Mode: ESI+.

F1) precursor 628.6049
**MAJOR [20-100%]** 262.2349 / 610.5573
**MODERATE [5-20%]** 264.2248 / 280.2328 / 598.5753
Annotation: Ion formula C42H78NO2+; adduct and structure open. A better scan would help confirm this. Much of the strong signal is not assigned to this ion. tR 23.8 min.

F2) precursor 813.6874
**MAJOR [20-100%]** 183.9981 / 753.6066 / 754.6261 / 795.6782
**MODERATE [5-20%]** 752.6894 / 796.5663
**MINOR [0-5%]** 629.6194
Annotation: Precursor loses H2O to 795.6782. Best ion formula, uncertain: C47H94N2O6P+. (p = 0.51). tR 23.8 min.

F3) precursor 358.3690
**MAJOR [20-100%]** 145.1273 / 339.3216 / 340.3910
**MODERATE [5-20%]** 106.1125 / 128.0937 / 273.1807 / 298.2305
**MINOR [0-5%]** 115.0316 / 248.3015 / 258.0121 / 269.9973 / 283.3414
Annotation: Best ion formula, uncertain: C22H48NO2+. Much of the strong signal is not assigned to this ion. tR 23.8 min.

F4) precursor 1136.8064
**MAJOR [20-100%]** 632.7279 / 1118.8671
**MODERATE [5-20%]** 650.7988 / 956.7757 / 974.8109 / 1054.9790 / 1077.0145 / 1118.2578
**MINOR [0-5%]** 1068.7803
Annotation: Best ion formula, uncertain: C60H114NO18+. A better scan would help confirm this. Much of the strong signal is not assigned to this ion. tR 23.9 min.

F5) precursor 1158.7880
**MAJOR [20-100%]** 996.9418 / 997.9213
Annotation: Best ion formula, uncertain: C60H113NNaO18+. This ion alone may not settle the call. tR 23.9 min.

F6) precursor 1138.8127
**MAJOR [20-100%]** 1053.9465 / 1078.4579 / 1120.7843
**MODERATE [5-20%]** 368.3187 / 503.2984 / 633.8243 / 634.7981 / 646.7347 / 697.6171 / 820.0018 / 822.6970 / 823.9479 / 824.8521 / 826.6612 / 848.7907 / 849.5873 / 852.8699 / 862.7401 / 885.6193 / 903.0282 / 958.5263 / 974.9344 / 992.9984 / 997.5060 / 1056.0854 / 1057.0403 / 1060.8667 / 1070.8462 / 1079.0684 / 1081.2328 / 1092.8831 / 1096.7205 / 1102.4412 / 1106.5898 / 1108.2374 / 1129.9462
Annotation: Best ion formula, uncertain: C60H114NO18+. The selected precursor is its M+2 isotope peak. tR 23.9 min.

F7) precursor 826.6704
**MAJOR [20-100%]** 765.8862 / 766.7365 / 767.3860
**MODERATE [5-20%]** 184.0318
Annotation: Best ion formula, uncertain: C48H93NO7P+. A better scan would help confirm this. Much of the strong signal is not assigned to this ion. tR 24.0 min.

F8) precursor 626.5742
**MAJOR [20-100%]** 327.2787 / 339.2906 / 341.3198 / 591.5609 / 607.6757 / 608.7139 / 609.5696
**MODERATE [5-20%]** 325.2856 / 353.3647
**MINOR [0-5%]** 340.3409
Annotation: Best ion formula, uncertain: C38H76NO5+. (p = 0.75). tR 24.0 min.

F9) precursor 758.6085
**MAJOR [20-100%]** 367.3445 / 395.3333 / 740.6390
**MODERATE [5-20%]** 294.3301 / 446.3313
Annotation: Best ion formula, uncertain: C43H85NO7P+. tR 24.0 min.

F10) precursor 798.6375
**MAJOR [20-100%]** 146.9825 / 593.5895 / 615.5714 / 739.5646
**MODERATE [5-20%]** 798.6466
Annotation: Precursor loses C3H9N to 739.5646. Likely the lipid PC O-36:0 (C44H90NO7P, [M+Na]+). (p = 0.76). tR 24.0 min.

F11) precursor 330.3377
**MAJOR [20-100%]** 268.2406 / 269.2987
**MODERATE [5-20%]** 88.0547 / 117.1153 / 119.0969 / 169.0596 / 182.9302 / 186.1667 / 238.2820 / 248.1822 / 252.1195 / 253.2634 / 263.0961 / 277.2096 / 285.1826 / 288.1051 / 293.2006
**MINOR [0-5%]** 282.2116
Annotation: Best ion formula, uncertain: C20H44NO2+. Much of the strong signal is not assigned to this ion. tR 24.1 min.

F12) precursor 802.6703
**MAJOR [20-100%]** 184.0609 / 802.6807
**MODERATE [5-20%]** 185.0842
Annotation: Best ion formula, uncertain: C46H93NO7P+. A better scan would help confirm this. (p = 0.72). tR 24.1 min.

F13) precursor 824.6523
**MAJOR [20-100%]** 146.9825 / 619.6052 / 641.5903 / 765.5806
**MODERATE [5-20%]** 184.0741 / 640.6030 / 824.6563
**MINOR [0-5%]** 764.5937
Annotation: Precursor loses C3H9N to 765.5806. Best ion formula, uncertain: C46H92NNaO7P+. (p = 0.64). tR 24.1 min.

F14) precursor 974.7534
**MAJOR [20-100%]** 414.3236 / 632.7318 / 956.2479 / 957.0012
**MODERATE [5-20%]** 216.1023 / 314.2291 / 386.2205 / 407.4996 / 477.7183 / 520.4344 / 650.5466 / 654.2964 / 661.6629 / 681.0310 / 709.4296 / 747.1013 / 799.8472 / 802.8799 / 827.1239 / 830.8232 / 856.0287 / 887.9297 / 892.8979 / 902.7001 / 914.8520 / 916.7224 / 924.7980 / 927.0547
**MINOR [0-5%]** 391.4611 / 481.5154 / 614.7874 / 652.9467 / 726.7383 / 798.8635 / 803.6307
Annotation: Best ion formula, uncertain: C54H104NO13+. A better scan would help confirm this. tR 24.1 min.

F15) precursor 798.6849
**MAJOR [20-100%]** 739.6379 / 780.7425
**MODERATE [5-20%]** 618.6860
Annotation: Best ion formula, uncertain: C47H92NO8+. A better scan would help confirm this. tR 24.2 min.

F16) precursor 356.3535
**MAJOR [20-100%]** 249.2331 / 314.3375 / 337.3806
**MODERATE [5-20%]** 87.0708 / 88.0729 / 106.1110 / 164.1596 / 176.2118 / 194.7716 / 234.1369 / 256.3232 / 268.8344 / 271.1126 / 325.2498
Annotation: Best ion formula, uncertain: C22H46NO2+. Much of the strong signal is not assigned to this ion. tR 24.2 min.

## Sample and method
Organism or sample type: Homo sapiens
Instrument: LTQ Orbitrap Velos
Study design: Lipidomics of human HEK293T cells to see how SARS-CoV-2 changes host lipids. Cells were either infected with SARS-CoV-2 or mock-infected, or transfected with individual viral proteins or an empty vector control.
Time: 48 h
Strain: HEK293T
Material: cells
Treatment: viral protein NSP5 C145A mutant plasmid
Data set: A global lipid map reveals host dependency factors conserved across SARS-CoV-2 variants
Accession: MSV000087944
